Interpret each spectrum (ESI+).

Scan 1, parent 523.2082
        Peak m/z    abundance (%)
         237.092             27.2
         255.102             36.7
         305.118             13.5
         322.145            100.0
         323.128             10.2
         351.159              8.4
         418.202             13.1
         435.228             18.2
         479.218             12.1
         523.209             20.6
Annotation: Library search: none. Formula candidates: C28H31N2O8+ (95% of fragment height). If right, neutral C28H30N2O8, [M+H]+. Assuming C28H31N2O8+: assigned ions: 479.218 C27H31N2O6+, 435.228 C26H31N2O4+, 418.202 C26H28NO4+, 351.159 C22H23O4+, 323.128 C20H19O4+, 322.145 C20H20NO3+, 305.118 C20H17O3+, 255.102 C16H15O3+, 237.092 C16H13O2+. Losses from the precursor: CO2 to 479.218. CE 25.

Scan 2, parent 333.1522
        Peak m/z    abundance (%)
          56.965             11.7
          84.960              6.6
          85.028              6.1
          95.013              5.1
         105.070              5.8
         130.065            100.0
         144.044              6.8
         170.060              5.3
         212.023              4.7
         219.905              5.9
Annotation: The ion is C13H26NaO8+. This ion alone may not settle the call. Some main peaks are unassigned, so the spectrum may be mixed. CE 60.

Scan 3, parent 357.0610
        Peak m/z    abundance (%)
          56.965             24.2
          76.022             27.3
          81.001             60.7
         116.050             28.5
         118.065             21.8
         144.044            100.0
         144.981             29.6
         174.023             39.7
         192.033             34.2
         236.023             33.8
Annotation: Probably not a sample metabolite as such: calcium adduct ion, CaC12H17N2O8+. (p = 0.51). CE 60.

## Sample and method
Source given for the study: Homo sapiens
Data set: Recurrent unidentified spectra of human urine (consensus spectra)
